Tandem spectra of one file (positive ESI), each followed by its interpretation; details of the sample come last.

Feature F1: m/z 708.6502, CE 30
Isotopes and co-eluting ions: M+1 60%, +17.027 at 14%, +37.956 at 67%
'88.1127' '999' C5H14N+
'71.0862' '81' C5H11+
'102.1282' '38'
What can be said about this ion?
Ion formula probably C44H86NO5+. Confidence 0.67. tR 22.5 min.

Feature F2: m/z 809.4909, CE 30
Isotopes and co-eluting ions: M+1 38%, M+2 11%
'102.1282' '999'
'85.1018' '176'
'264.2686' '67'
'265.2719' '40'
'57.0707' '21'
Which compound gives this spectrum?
Low-mass fragments fit 102.1282 C6H16N+, 85.1018 C6H13+. No formula scored well. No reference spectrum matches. tR 22.5 min.

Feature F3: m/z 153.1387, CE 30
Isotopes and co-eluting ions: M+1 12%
'153.1386' '999' C9H17N2+ (precursor)
'111.0808' '19'
'124.0997' '16'
'93.0705' '13' C7H9+ loss of C2H8N2
'83.0610' '5' C4H7N2+ loss of C5H10
Which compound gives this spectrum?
Ion formula probably C9H17N2+. Confidence 0.78. tR 22.6 min.

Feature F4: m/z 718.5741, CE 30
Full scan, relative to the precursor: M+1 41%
'57.0707' '999' C4H9+
'71.0863' '986' C5H11+
'85.1018' '799' C6H13+
'57.0344' '412' C3H5O+
'184.0734' '302' C5H15NO4P+
'99.1173' '111' C7H15+
'102.1282' '94' C6H16N+
'83.0861' '81' C6H11+
'577.5542' '64' C38H73O3+
'97.1016' '61' C7H13+
'81.0705' '54' C6H9+
'308.2949' '51' C20H38NO+
'95.0860' '46' C7H11+
'74.0971' '28'
'577.5143' '23'
'69.0705' '20'
Best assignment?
Ion formula probably C40H81NO7P+. Class: Glycerophospholipids. Confidence 0.80. tR 22.6 min.

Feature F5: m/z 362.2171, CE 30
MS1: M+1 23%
'102.1282' '999'
'74.0971' '566'
'99.0445' '407' C5H7O2+
'60.0816' '391'
'97.0653' '299' C6H9O+
'88.1127' '184'
'113.0601' '181' C6H9O2+
'101.0602' '120' C5H9O2+
'123.0806' '112' C8H11O+
'57.0344' '93' C3H5O+
'55.0551' '80' C4H7+
'85.1018' '79' C6H13+
'69.0706' '78' C5H9+
'71.0498' '74' C4H7O+
'85.0654' '69' C5H9O+
'131.0703' '67' C6H11O3+
'111.0807' '66' C7H11O+
'59.0499' '63' C3H7O+
'95.0859' '61' C7H11+
'73.0655' '54' C4H9O+
'115.0757' '51' C6H11O2+
'67.0550' '45' C5H7+
'157.0862' '39'
'79.0549' '34'
'93.0704' '34'
'75.0448' '34'
'83.0498' '32'
'69.0343' '31'
What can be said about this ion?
Ion formula probably C17H32NO7+. Confidence 0.88. tR 22.7 min.

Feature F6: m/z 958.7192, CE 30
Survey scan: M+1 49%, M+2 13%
'264.2685' '999' C18H34N+
'250.2529' '140' C17H32N+
'282.2791' '137' C18H36NO+
'252.2685' '116' C17H34N+
'616.6036' '24'
What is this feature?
Tentatively the lipid Hex2Cer 41:2;O2 (C53H99NO13, [M+H]+). Confidence 0.53. tR 22.7 min.

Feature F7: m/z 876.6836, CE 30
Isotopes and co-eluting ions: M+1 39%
'184.0734' '999' C5H15NO4P+
'86.0970' '70' C5H12N+
'125.0000' '25'
What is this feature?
Probably PC O-44:6, C52H94NO7P, as [M+H]+. Confidence 0.88. tR 22.7 min.

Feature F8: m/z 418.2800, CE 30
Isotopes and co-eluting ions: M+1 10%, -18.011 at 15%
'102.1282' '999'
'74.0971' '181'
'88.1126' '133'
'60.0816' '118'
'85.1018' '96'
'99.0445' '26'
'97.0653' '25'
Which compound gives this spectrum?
Candidate ion formulas, none certain: C21H40NO7+, score 0.88. If C21H40NO7+: main product ions: 102.1282 C6H16N+, 88.1126 C5H14N+, 85.1018 C6H13+, 74.0971 C4H12N+, 60.0816 C3H10N+. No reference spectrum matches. tR 22.7 min.

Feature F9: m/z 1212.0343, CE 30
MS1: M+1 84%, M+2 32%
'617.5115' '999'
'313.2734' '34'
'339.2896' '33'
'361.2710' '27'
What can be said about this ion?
Composition C74H140NaO10+; not identified further. This ion alone may not settle the call. Some main peaks are unassigned, so the spectrum may be mixed. tR 22.7 min.

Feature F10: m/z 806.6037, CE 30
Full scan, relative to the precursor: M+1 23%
'102.1282' '999' C6H16N+
'71.0863' '932' C5H11+
'57.0707' '817' C4H9+
'85.1018' '775' C6H13+
'184.0735' '577' C5H15NO4P+
'57.0344' '318' C3H5O+
'95.0860' '154' C7H11+
'69.0967' '142'
'81.0705' '125' C6H9+
'91.0548' '109' C7H7+
'67.0550' '105' C5H7+
'119.0857' '98' C9H11+
'88.1126' '95' C5H14N+
'121.1014' '89' C9H13+
'69.0706' '84' C5H9+
'93.0705' '83' C7H9+
'185.0770' '82'
'105.0703' '80' C8H9+
'120.9664' '79'
'79.0549' '78' C6H7+
'361.2736' '77' C23H37O3+
'164.0083' '75'
'107.0859' '74' C8H11+
'99.1173' '74' C7H15+
'354.2800' '45' C24H36NO+
'203.1792' '44' C15H23+
'131.0858' '41' C10H11+
'133.1012' '40' C10H13+
What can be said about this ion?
Ion formula probably C47H85NO7P+. Confidence 0.52. tR 22.8 min.

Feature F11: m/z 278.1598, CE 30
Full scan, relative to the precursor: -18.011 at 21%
'115.0757' '999' C6H11O2+
'97.0653' '698' C6H9O+
'222.1206' '334'
'125.0600' '230' C7H9O2+
'101.0602' '161' C5H9O2+
'149.0233' '125' C8H5O3+
'57.0707' '120' C4H9+
'69.0706' '111' C5H9+
'57.0344' '108' C3H5O+
'221.1177' '84'
'165.0545' '79' C9H9O3+
'109.0652' '75' C7H9O+
'169.0861' '73' C9H13O3+
'166.0580' '72'
'123.0807' '59' C8H11O+
'59.0499' '56' C3H7O+
'55.0551' '51' C4H7+
'165.0908' '51' C10H13O2+
'111.0445' '48' C6H7O2+
'60.0816' '47'
'95.0860' '44' C7H11+
'58.0740' '40'
'73.0654' '38'
'113.0600' '25'
'143.0703' '25'
'99.0445' '22'
'107.0705' '22'
'127.0755' '21'
Identity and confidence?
Ion C12H24NO6+, likely [M+NH4]+ of C12H20O6; structure open. Confidence 0.80. tR 22.8 min.

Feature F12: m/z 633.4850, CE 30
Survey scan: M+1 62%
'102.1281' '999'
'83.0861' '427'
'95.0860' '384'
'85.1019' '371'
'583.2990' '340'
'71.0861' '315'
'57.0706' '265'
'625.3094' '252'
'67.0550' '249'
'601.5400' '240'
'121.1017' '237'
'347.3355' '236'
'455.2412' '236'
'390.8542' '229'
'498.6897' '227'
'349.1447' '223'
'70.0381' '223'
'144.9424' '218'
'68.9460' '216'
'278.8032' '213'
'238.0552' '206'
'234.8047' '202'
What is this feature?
Composition C37H70KO5+; not identified further. This ion alone may not settle the call. Some main peaks are unassigned, so the spectrum may be mixed. tR 22.8 min.

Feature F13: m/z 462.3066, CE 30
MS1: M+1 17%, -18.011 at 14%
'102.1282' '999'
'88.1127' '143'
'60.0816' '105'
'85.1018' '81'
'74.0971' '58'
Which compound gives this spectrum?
Low-mass fragments fit 102.1282 C6H16N+, 88.1127 C5H14N+, 85.1018 C6H13+, 74.0971 C4H12N+. Candidate ion formulas, none certain: C23H44NO8+, score 0.86. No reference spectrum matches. tR 22.8 min.

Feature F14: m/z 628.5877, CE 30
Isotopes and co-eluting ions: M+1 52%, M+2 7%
'60.0816' '999' C3H10N+
'102.1282' '28'
Annotation?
Ion formula probably C38H78NO5+. Confidence 0.77. tR 22.8 min.

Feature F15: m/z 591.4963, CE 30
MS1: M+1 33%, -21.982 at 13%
'591.4958' '999' C35H68NaO5+ (precursor)
'313.2736' '281' C19H37O3+
'102.1282' '211'
'335.2556' '115' C19H36NaO3+
'95.0861' '92' C7H11+
'109.1016' '72' C8H13+
'71.0863' '68' C5H11+
'83.0862' '68' C6H11+
'85.1018' '62' C6H13+
'88.1126' '36'
'81.0705' '35' C6H9+
'74.0971' '32'
'57.0707' '31' C4H9+
'123.1170' '27' C9H15+
'228.2718' '24'
'69.0706' '22' C5H9+
'60.0816' '21'
'123.0419' '20' C5H8NaO2+
'97.1016' '20' C7H13+
'363.6513' '20'
'351.0972' '20'
'103.1315' '19'
'133.8468' '18'
'538.2607' '18'
'141.9588' '17'
'136.8988' '17'
'186.0366' '16'
'100.9641' '16'
Annotation?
Ion C35H68NaO5+, likely [M+Na]+ of C35H68O5; structure open. Class: Glycerolipids. Confidence 0.95. tR 22.8 min.

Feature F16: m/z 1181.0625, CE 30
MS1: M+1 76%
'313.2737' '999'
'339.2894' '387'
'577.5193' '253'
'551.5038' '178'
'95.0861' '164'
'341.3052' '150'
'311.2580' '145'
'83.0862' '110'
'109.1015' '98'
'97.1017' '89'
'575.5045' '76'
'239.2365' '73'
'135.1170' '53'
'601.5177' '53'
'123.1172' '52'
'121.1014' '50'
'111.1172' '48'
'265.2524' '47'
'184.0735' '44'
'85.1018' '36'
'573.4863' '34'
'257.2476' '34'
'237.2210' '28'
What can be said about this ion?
Low-mass fragments fit 135.1170 C10H15+, 123.1172 C9H15+, 109.1015 C8H13+, 97.1017 C7H13+, 95.0861 C7H11+, 83.0862 C6H11+. No formula scored well. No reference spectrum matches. tR 22.8 min.

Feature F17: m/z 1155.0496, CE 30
'313.2736' '999' C19H37O3+
'314.2770' '367'
'552.5069' '187'
'551.5037' '182'
'95.0861' '94' C7H11+
'239.2369' '76' C16H31O+
'81.0705' '53' C6H9+
'83.0862' '52' C6H11+
'109.1016' '47' C8H13+
'85.1018' '46' C6H13+
'123.1170' '35'
'97.1017' '34'
'240.2400' '22'
'257.2472' '20'
What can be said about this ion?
Ion formula probably C70H140NO10+. tR 22.9 min.

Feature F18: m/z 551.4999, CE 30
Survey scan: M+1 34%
'71.0863' '999' C5H11+
'57.0707' '983' C4H9+
'95.0860' '792' C7H11+
'85.1018' '696' C6H13+
'81.0705' '478' C6H9+
'109.1015' '460' C8H13+
'83.0862' '458' C6H11+
'97.1017' '259' C7H13+
'69.0706' '250' C5H9+
'67.0550' '225' C5H7+
'123.1170' '222' C9H15+
'551.5037' '154' C35H67O4+ (precursor)
'239.2369' '112' C16H31O+
'137.1326' '85' C10H17+
'111.1172' '72' C8H15+
'55.0551' '66' C4H7+
'99.1173' '50' C7H15+
'125.1327' '37'
'151.1482' '31'
'221.2262' '26'
'165.1640' '23'
'85.0654' '20'
Which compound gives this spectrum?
Ion formula probably C35H67O4+. tR 22.9 min.

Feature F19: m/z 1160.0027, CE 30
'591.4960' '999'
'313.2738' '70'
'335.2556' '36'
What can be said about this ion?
Composition C70H136NaO10+; not identified further. This ion alone may not settle the call. Some main peaks are unassigned, so the spectrum may be mixed. tR 22.9 min.

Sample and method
Sample origin: Homo sapiens
MS platform: Thermo Q Exactive Orbitrap
Study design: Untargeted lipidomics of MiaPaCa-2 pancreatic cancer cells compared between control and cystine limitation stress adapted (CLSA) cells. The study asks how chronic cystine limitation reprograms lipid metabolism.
Run details: extract: methanol/MTBE/water lipid extraction (upper MTBE phase); material: pancreatic cancer cells; strain: MiaPaCa-2; chromatography: Reversed phase; Cadenza CD-C18 HPLC column (3.0 μm) 2.0 mm i.d. x 150 mm length (Imtakt, CD025)
Project: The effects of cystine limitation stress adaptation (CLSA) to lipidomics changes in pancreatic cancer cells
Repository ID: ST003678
